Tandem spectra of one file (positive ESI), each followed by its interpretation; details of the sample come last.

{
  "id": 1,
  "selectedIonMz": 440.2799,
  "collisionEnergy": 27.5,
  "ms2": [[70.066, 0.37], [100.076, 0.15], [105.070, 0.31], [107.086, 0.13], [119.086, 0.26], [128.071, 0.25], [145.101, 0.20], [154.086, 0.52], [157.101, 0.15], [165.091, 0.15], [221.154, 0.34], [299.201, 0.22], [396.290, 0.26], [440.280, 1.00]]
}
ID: Ion formula probably C27H38NO4+.
Fragment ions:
- 70.066: C4H8N+
- 100.076: C5H10NO+
- 105.070: C8H9+
- 107.086: C8H11+
- 119.086: C9H11+
- 128.071: C6H10NO2+
- 145.101: C11H13+
- 154.086: C8H12NO2+
- 157.101: C12H13+
- 165.091: C10H13O2+
- 221.154: C14H21O2+
- 299.201: C20H27O2+
- 396.290: C26H38NO2+ (CO2 lost)
- 440.280: precursor

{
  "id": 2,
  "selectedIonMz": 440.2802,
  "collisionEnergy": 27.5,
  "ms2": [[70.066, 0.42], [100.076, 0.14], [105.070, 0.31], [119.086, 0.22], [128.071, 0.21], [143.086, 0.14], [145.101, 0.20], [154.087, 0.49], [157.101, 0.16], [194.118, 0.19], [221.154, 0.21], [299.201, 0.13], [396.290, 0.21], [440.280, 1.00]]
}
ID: Losses from the precursor: CO2 to 396.290. Low-mass fragments fit 157.101 C12H13+, 154.087 C8H12NO2+, 145.101 C11H13+, 143.086 C11H11+, 128.071 C6H10NO2+, 119.086 C9H11+, 105.070 C8H9+, 100.076 C5H10NO+. Formula: undetermined. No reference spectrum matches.

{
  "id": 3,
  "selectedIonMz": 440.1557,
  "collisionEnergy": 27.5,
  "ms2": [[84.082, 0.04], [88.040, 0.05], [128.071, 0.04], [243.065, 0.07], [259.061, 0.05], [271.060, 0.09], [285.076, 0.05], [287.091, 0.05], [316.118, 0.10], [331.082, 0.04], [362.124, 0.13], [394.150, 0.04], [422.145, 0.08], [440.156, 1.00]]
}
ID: Likely formula C20H25NO10 ([M+H]+, ion C20H26NO10+).
Fragment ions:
- 84.082: C5H10N+
- 88.040: C3H6NO2+
- 128.071: C6H10NO2+
- 243.065: C14H11O4+
- 259.061: C14H11O5+
- 287.091: C16H15O5+
- 316.118: C17H18NO5+
- 331.082: C17H15O7+
- 362.124: C18H20NO7+ (C2H6O3 lost)
- 394.150: C19H24NO8+ (CH2O2 lost)
- 422.145: C20H24NO9+ (H2O lost)
- 440.156: precursor

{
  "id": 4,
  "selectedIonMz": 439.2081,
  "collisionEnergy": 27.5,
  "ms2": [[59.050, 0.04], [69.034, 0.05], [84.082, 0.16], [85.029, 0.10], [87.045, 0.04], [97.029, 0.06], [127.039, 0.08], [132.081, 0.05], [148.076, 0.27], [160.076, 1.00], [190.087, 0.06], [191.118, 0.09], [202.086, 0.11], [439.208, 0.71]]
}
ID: Low-mass fragments fit 127.039 C6H7O3+, 97.029 C5H5O2+, 85.029 C4H5O2+. Ranked ion formulas (unconfirmed): C21H31N2O8+ 0.49. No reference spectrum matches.

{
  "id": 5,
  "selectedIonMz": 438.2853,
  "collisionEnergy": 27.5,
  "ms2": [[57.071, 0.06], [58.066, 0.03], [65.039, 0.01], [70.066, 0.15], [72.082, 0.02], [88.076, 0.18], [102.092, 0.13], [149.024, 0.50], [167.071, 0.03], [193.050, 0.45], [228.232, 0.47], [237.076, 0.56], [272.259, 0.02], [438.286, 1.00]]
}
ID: Ion formula probably C24H40NO6+.
Fragment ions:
- 57.071: C4H9+
- 58.066: C3H8N+
- 70.066: C4H8N+
- 88.076: C4H10NO+
- 102.092: C5H12NO+
- 149.024: C8H5O3+
- 167.071: C9H11O3+
- 193.050: C10H9O4+
- 228.232: C14H30NO+
- 237.076: C12H13O5+
- 438.286: precursor

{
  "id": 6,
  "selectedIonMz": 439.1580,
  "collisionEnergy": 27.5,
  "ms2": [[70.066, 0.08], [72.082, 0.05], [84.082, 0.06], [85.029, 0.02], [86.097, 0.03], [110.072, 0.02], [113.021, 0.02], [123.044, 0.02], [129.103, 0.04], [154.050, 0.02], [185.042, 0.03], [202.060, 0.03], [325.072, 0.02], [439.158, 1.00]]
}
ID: Low-mass fragments fit 154.050 C7H8NO3+, 129.103 C6H13N2O+, 123.044 C7H7O2+, 110.072 C5H8N3+, 86.097 C5H12N+, 85.029 C4H5O2+. Commonly read as 110.072 (histidine immonium), 86.097 (leucine or isoleucine immonium), though other structures fit. Formula: undetermined. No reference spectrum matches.

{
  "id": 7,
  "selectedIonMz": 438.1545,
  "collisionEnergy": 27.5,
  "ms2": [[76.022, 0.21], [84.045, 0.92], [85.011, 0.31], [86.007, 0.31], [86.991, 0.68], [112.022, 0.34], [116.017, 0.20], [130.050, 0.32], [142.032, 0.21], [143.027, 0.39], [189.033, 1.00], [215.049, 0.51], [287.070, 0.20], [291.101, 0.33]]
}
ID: Likely formula C16H27N3O9S ([M+H]+, ion C16H28N3O9S+).
Fragment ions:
- 76.022: C2H6NS+
- 84.045: C4H6NO+
- 85.011: C4H5S+
- 86.007: C3H4NS+
- 86.991: C3H3OS+
- 112.022: C5H6NS+
- 116.017: C4H6NOS+
- 130.050: C5H8NO3+
- 142.032: C6H8NOS+
- 143.027: C5H7N2OS+
- 287.070: C11H15N2O5S+
- 291.101: C11H19N2O5S+

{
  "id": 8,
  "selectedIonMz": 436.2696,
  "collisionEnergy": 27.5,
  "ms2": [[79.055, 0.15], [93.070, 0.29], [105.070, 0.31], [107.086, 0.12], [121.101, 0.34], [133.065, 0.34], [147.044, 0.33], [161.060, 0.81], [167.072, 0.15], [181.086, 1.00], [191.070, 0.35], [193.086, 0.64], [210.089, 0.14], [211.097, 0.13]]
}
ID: Ion formula probably C24H38NO6+.
Fragment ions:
- 79.055: C6H7+
- 93.070: C7H9+
- 105.070: C8H9+
- 107.086: C8H11+
- 121.101: C9H13+
- 133.065: C9H9O+
- 147.044: C9H7O2+
- 161.060: C10H9O2+
- 167.072: C9H11O3+
- 181.086: C10H13O3+
- 191.070: C11H11O3+
- 193.086: C11H13O3+
- 210.089: C11H14O4+•
- 211.097: C11H15O4+

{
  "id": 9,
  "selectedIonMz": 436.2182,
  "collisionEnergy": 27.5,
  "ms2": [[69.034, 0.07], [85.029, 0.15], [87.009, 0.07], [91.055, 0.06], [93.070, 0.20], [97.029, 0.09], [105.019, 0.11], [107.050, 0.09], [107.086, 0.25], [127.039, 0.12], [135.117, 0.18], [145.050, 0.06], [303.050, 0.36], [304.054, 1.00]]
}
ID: Likely formula C19H30O10 ([M+NH4]+, ion C19H34NO10+). Much of the strong signal is not assigned to this ion.

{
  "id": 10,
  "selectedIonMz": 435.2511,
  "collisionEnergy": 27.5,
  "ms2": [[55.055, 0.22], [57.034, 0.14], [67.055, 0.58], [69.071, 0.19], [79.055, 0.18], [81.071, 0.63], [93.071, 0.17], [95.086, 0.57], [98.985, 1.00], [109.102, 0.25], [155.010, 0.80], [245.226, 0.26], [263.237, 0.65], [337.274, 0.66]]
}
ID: Tentatively the lipid LPA 18:2 (C21H39O7P, [M+H]+).
Fragment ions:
- 55.055: C4H7+
- 57.034: C3H5O+
- 67.055: C5H7+
- 69.071: C5H9+
- 79.055: C6H7+
- 81.071: C6H9+
- 93.071: C7H9+
- 95.086: C7H11+
- 98.985: H4O4P+
- 109.102: C8H13+
- 155.010: C3H8O5P+
- 245.226: C18H29+
- 263.237: C18H31O+
- 337.274: C21H37O3+ (H3PO4 lost)

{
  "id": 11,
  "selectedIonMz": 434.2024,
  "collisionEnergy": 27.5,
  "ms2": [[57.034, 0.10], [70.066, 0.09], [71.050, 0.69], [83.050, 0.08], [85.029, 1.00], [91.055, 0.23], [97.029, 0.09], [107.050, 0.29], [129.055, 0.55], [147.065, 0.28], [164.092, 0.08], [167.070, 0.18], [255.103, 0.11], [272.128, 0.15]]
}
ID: [M+NH4]+ of C19H28O10; a weak lead is CC1OC(OC2C(OCc3ccccc3)OC(CO)C(O)C2O)C(O)C(O)C1O or something close to it.
Fragment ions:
- 57.034: C3H5O+
- 71.050: C4H7O+
- 83.050: C5H7O+
- 85.029: C4H5O2+
- 91.055: C7H7+
- 97.029: C5H5O2+
- 107.050: C7H7O+
- 129.055: C6H9O3+
- 147.065: C6H11O4+
- 164.092: C6H14NO4+
- 167.070: C9H11O3+
- 255.103: C16H15O3+
- 272.128: C16H18NO3+
Candidates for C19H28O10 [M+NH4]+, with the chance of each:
- hydrangeifolin I, CC1OC(OCC2OC(OCc3ccccc3)C(O)C(O)C2O)C(O)C(O)C1O (15%)
- CC1OC(OC2C(OCc3ccccc3)OC(CO)C(O)C2O)C(O)C(O)C1O (12%)
- not listed (73%)

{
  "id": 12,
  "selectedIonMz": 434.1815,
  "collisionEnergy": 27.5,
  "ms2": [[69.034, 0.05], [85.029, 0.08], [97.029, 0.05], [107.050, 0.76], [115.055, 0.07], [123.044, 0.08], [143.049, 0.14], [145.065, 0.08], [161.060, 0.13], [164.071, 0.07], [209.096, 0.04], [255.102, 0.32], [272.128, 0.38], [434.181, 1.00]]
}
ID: [M+H]+ of C22H27NO8; a weak lead is OCC1OC(Oc2ccc(CC3NCCc4cc(O)c(O)cc43)cc2)C(O)C(O)C1O or something close to it.
Fragment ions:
- 69.034: C4H5O+
- 85.029: C4H5O2+
- 97.029: C5H5O2+
- 107.050: C7H7O+
- 115.055: C9H7+
- 123.044: C7H7O2+
- 143.049: C10H7O+
- 145.065: C10H9O+
- 161.060: C10H9O2+
- 164.071: C9H10NO2+
- 209.096: C15H13O+
- 255.102: C16H15O3+
- 272.128: C16H18NO3+
- 434.181: precursor
Candidates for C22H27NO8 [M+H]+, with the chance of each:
- OCC1OC(Oc2ccc(CC3NCCc4cc(O)c(O)cc43)cc2)C(O)C(O)C1O (52%)
- not listed (48%)

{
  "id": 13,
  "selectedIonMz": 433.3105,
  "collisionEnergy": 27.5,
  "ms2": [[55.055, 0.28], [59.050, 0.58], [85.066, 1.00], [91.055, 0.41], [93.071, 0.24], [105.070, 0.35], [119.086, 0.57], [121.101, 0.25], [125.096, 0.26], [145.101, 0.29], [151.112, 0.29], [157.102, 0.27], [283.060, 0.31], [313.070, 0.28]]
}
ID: Ion formula probably C30H41O2+.
Fragment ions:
- 55.055: C4H7+
- 59.050: C3H7O+
- 85.066: C5H9O+
- 91.055: C7H7+
- 93.071: C7H9+
- 105.070: C8H9+
- 119.086: C9H11+
- 121.101: C9H13+
- 125.096: C8H13O+
- 145.101: C11H13+
- 151.112: C10H15O+
- 157.102: C12H13+
Candidates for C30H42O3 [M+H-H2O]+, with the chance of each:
- CC(C=CC=C(C)C=CC1=C(C)CC(O)CC1(C)C)=CC=CC=C(C)C=CC(=O)C(C)(C)O (6%)
- CC(C=CC=C(C)C=CC12OC1(C)CC(O)CC2(C)C)=CC=CC=C(C)C=CC=C(C)CO (in silico) (5%)
- not listed (89%)

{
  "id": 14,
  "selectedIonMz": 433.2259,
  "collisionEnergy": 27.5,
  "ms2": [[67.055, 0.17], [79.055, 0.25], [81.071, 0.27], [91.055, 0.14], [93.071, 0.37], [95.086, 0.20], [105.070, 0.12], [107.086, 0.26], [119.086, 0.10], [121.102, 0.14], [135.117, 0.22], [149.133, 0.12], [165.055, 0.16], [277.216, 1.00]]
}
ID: Low-mass fragments fit 149.133 C11H17+, 135.117 C10H15+, 121.102 C9H13+, 119.086 C9H11+, 107.086 C8H11+, 105.070 C8H9+, 95.086 C7H11+, 93.071 C7H9+, 91.055 C7H7+. Formula: undetermined. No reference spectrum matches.

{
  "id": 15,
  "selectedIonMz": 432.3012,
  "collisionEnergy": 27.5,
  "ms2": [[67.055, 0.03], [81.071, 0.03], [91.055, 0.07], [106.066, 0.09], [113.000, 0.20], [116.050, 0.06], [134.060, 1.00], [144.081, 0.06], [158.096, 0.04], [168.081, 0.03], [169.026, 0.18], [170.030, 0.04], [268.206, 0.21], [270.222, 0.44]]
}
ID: Ion formula probably C28H38N3O+.
Fragment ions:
- 91.055: C7H7+
- 106.066: C7H8N+
- 116.050: C8H6N+
- 134.060: C8H8NO+
- 144.081: C10H10N+
- 158.096: C11H12N+
- 268.206: C19H26N+
- 270.222: C19H28N+

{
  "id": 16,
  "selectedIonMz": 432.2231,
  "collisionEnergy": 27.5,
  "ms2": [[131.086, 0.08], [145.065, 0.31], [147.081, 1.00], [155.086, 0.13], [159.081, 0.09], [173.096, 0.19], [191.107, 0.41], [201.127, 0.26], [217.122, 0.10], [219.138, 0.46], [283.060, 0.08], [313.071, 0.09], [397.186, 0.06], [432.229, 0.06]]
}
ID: Ion formula probably C20H34NO9+.
Fragment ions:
- 131.086: C10H11+
- 145.065: C10H9O+
- 147.081: C10H11O+
- 155.086: C12H11+
- 159.081: C11H11O+
- 173.096: C12H13O+
- 191.107: C12H15O2+
- 201.127: C14H17O+
- 217.122: C14H17O2+
- 219.138: C14H19O2+
- 397.186: C20H29O8+ (H2O + NH3 lost)

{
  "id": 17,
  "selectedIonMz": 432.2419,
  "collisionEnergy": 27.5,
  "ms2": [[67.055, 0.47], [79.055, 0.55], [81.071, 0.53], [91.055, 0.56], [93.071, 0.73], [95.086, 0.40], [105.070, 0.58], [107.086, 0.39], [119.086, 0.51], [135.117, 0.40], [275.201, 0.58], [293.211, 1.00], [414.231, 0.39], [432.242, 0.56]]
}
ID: Losses from the precursor: H2O to 414.231. Ranked ion formulas (unconfirmed): C21H38NO6S+ 0.86; C24H35ClN3O2+ 0.11. If right, neutral C21H37NO6S, [M+H]+. Under C21H38NO6S+: fragments: 414.231 C21H36NO5S+, 293.211 C18H29O3+, 275.201 C18H27O2+, 135.117 C10H15+, 119.086 C9H11+, 107.086 C8H11+, 105.070 C8H9+, 95.086 C7H11+, 93.071 C7H9+, 91.055 C7H7+, 81.071 C6H9+, 79.055 C6H7+, 67.055 C5H7+. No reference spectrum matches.

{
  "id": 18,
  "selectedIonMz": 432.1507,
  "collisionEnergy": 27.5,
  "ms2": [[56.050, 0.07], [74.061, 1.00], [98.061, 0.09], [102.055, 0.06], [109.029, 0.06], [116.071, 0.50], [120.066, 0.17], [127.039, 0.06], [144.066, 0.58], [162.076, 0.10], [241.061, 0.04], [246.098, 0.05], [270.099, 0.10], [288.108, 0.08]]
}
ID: Ion formula probably C18H26NO11+.
Fragment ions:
- 56.050: C3H6N+
- 74.061: C3H8NO+
- 98.061: C5H8NO+
- 102.055: C4H8NO2+
- 109.029: C6H5O2+
- 116.071: C5H10NO2+
- 120.066: C4H10NO3+
- 127.039: C6H7O3+
- 144.066: C6H10NO3+
- 162.076: C6H12NO4+
- 246.098: C10H16NO6+
- 288.108: C12H18NO7+

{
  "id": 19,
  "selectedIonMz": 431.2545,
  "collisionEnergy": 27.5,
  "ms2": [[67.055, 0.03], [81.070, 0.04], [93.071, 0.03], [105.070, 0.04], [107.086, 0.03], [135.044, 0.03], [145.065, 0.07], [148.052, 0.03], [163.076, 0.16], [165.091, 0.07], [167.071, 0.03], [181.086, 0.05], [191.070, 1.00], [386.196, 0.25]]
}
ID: Losses from the precursor: C2H7N to 386.196. Ranked ion formulas (unconfirmed): C24H35N2O5+ 0.60. If right, neutral C24H34N2O5, [M+H]+. Under C24H35N2O5+: fragment formulas: 386.196 C22H28NO5+, 191.070 C11H11O3+, 181.086 C10H13O3+, 165.091 C10H13O2+, 163.076 C10H11O2+, 145.065 C10H9O+, 105.070 C8H9+, 81.070 C6H9+. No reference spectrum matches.

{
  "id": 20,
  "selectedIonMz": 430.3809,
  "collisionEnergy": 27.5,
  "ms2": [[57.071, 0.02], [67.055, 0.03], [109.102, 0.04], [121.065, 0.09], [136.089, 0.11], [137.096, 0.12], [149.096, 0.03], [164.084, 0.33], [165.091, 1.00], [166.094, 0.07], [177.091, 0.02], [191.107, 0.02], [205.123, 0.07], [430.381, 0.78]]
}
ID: Low-mass fragments fit 137.096 C9H13O+, 121.065 C8H9O+. Formula: undetermined. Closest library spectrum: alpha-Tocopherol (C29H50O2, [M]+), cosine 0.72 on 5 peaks; too weak to name it.

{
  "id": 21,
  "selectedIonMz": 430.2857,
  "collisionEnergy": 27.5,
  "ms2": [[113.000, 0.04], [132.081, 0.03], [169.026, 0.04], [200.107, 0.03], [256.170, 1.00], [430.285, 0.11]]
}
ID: Ion formula probably C28H36N3O+.
Fragment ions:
- 256.170: C17H22NO+
- 430.285: precursor

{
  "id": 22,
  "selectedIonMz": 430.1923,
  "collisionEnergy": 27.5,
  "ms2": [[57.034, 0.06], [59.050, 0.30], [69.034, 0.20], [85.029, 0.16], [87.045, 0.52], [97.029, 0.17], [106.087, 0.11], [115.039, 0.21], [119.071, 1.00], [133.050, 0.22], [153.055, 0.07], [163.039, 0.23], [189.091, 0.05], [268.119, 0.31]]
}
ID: Ion formula probably C16H32NO12+.
Fragment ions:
- 57.034: C3H5O+
- 59.050: C3H7O+
- 69.034: C4H5O+
- 85.029: C4H5O2+
- 87.045: C4H7O2+
- 97.029: C5H5O2+
- 106.087: C4H12NO2+
- 115.039: C5H7O3+
- 119.071: C5H11O3+
- 133.050: C5H9O4+
- 153.055: C8H9O3+
- 163.039: C9H7O3+
- 189.091: C12H13O2+
- 268.119: C13H18NO5+

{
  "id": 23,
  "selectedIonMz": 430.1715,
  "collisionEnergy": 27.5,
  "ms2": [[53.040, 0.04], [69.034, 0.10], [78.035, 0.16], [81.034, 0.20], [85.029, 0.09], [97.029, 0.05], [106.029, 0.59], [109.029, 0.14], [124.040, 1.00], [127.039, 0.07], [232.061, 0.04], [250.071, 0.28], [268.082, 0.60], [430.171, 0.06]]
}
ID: Likely formula C19H27NO10 ([M+H]+, ion C19H28NO10+).
Fragment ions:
- 69.034: C4H5O+
- 78.035: C5H4N+
- 81.034: C5H5O+
- 85.029: C4H5O2+
- 97.029: C5H5O2+
- 106.029: C6H4NO+
- 109.029: C6H5O2+
- 124.040: C6H6NO2+
- 127.039: C6H7O3+
- 232.061: C12H10NO4+
- 250.071: C12H12NO5+
- 268.082: C12H14NO6+
- 430.171: precursor

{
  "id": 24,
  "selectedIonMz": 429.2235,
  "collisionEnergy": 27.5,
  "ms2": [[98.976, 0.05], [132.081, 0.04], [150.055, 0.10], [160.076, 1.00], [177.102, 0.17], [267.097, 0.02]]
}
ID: Ranked ion formulas (unconfirmed): C20H33N2O8+ 0.61. Under C20H33N2O8+: fragments: 177.102 C10H13N2O+, 160.076 C10H10NO+, 150.055 C8H8NO2+. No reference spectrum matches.

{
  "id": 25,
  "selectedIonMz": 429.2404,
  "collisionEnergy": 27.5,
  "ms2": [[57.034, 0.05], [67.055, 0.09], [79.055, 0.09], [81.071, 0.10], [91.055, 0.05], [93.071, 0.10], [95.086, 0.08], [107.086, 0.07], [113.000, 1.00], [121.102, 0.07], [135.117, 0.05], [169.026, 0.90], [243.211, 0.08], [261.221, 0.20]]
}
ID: Ranked ion formulas (unconfirmed): C22H38O6P+ 0.73. If right, neutral C22H37O6P, [M+H]+. Under C22H38O6P+: peaks explained: 261.221 C18H29O+, 243.211 C18H27+, 169.026 C4H10O5P+, 135.117 C10H15+, 121.102 C9H13+, 113.000 CH6O4P+, 107.086 C8H11+, 95.086 C7H11+, 93.071 C7H9+, 91.055 C7H7+, 81.071 C6H9+, 79.055 C6H7+, 67.055 C5H7+, 57.034 C3H5O+. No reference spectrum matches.

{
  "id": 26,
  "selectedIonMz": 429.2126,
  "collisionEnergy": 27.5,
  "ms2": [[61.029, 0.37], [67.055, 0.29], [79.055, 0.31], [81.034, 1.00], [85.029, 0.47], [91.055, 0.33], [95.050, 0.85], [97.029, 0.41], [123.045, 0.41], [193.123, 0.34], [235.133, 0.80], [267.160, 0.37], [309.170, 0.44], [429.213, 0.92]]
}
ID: Losses from the precursor: C6H10O5 to 267.160. Low-mass fragments fit 123.045 C7H7O2+, 97.029 C5H5O2+, 95.050 C6H7O+, 91.055 C7H7+, 85.029 C4H5O2+, 81.034 C5H5O+. Commonly read as 91.055 (benzyl or tropylium), though other structures fit. Formula: undetermined. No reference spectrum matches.

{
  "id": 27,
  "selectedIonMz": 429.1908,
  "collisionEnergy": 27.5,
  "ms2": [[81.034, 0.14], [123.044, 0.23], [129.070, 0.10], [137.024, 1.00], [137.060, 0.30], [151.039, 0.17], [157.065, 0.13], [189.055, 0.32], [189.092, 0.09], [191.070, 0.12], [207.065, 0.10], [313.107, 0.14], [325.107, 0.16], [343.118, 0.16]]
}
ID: Ion formula probably C24H29O7+.
Fragment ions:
- 81.034: C5H5O+
- 123.044: C7H7O2+
- 129.070: C10H9+
- 137.024: C7H5O3+
- 137.060: C8H9O2+
- 151.039: C8H7O3+
- 157.065: C11H9O+
- 189.055: C11H9O3+
- 189.092: C12H13O2+
- 191.070: C11H11O3+
- 207.065: C11H11O4+
- 325.107: C19H17O5+
- 343.118: C19H19O6+ (C5H10O lost)

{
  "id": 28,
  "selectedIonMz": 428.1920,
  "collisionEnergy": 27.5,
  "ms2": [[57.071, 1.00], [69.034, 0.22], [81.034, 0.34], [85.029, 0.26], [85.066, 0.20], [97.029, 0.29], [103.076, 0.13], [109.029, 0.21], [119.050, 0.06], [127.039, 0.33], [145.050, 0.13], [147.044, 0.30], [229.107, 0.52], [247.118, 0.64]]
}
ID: [M+NH4]+ of C20H26O9; a weak lead is CCC(C)C(=O)OCC1OC(OC(=O)C=Cc2ccc(O)cc2)C(O)C(O)C1O or something close to it.
Fragment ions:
- 57.071: C4H9+
- 69.034: C4H5O+
- 81.034: C5H5O+
- 85.029: C4H5O2+
- 85.066: C5H9O+
- 97.029: C5H5O2+
- 103.076: C5H11O2+
- 109.029: C6H5O2+
- 119.050: C8H7O+
- 127.039: C6H7O3+
- 145.050: C6H9O4+
- 147.044: C9H7O2+
- 229.107: C11H17O5+
- 247.118: C11H19O6+

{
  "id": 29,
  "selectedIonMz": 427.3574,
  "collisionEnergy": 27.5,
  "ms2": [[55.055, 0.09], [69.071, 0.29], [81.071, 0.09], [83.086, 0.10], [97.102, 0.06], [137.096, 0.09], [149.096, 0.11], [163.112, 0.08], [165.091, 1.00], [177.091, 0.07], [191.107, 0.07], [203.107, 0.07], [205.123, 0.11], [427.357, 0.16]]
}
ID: Likely formula C29H46O2 ([M+H]+, ion C29H47O2+).
Fragment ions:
- 55.055: C4H7+
- 69.071: C5H9+
- 81.071: C6H9+
- 83.086: C6H11+
- 97.102: C7H13+
- 137.096: C9H13O+
- 149.096: C10H13O+
- 163.112: C11H15O+
- 165.091: C10H13O2+
- 177.091: C11H13O2+
- 191.107: C12H15O2+
- 203.107: C13H15O2+
- 205.123: C13H17O2+
- 427.357: precursor
Candidates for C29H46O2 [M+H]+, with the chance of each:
- CC(C)=CCCC(C)=CCCC(C)CCCC1(C)CCc2c(C)c(O)c(C)c(C)c2O1 (49%)
- not listed (51%)

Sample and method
Organism listed for the study: Zanthoxylum armatum
MS platform: Q Exactive
Dataset: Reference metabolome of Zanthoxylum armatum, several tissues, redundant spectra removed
